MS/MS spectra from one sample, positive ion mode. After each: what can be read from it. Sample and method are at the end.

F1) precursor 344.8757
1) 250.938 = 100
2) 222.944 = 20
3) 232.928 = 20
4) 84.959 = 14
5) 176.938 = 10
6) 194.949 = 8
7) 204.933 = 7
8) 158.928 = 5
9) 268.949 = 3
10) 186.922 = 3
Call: Reads as inorganic or metal-containing ion. RT = 30 s

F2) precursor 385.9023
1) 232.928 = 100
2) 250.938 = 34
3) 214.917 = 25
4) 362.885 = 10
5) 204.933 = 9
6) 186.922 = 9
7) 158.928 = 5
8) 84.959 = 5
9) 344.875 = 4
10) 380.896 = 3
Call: Reads as inorganic or metal-containing ion. RT = 30 s

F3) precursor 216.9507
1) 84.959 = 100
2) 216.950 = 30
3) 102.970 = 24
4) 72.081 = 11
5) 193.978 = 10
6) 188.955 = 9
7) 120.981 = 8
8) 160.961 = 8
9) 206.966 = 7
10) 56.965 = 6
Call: Reads as inorganic or metal-containing ion. RT = 31 s

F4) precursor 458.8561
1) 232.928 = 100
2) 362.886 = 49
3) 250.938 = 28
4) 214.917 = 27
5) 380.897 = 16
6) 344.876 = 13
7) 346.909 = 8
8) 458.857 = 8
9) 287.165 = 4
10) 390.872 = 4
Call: Reads as inorganic or metal-containing ion. RT = 31 s

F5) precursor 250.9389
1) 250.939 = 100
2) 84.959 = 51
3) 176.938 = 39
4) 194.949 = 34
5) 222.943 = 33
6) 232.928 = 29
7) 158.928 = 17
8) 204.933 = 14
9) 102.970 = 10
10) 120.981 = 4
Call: Reads as inorganic or metal-containing ion. RT = 31 s

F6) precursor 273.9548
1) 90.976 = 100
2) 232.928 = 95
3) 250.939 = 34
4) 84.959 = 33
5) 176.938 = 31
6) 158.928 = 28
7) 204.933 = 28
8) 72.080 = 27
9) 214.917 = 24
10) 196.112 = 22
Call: Reads as inorganic or metal-containing ion. RT = 31 s

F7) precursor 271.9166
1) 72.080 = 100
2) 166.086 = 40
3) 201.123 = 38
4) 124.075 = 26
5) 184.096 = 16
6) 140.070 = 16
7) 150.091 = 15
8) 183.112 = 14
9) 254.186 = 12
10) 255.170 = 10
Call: Reads as inorganic or metal-containing ion. This scan alone may not settle the call. RT = 32 s

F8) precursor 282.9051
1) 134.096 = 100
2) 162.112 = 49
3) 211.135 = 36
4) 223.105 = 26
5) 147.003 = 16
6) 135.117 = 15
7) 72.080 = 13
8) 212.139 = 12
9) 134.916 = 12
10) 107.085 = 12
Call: Fragments with one fitting formula: 72.080 C4H10N+. RT = 32 s

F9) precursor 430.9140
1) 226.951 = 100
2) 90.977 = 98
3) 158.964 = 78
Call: Likely salt cluster ion: C6H6O12Na7+. RT = 33 s

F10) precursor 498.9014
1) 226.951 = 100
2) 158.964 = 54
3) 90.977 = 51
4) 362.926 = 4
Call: Likely salt cluster ion: C7H3O10F6Na6+. RT = 33 s

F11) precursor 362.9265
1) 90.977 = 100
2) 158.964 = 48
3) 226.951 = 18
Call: Reads as inorganic or metal-containing ion. RT = 34 s

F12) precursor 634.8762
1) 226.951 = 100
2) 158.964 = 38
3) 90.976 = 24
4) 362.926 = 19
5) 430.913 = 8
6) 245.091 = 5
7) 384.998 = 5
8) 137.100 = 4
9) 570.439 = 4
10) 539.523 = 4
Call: Reads as inorganic or metal-containing ion. RT = 34 s

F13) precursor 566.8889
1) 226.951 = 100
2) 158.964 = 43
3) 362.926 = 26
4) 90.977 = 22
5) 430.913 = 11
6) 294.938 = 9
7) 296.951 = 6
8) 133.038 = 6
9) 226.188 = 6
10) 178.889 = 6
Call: Reads as inorganic or metal-containing ion. RT = 35 s

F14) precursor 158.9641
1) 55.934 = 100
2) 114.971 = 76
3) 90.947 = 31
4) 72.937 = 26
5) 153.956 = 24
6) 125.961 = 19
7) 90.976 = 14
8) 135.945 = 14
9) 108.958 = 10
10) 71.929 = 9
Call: Reads as inorganic or metal-containing ion. RT = 35 s

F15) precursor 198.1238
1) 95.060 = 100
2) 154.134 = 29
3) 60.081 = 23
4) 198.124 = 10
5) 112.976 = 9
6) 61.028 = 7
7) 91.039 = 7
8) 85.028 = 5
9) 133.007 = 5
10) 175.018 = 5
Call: Tentatively Hercynine, C[N+](C)(C)C(Cc1cnc[nH]1)C(=O)[O-] (C9H15N3O2, [M+H]+). RT = 36 s.
Assigned peaks: 60.081: C3H10N+ | 61.028: C2H5O2+ | 85.028: C4H5O2+ | 95.060: C5H7N2+ | 154.134: C8H16N3+ loss of CO2 | 198.124: C9H16N3O2+ precursor
Structure candidates for C9H15N3O2 [M+H]+, most likely first: 0.67 Hercynine, C[N+](C)(C)C(Cc1cnc[nH]1)C(=O)[O-] | 0.33 other

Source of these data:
Acquired on: Orbitrap Fusion Lumos
Method: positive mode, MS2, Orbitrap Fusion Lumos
Material: algal extract
Dataset: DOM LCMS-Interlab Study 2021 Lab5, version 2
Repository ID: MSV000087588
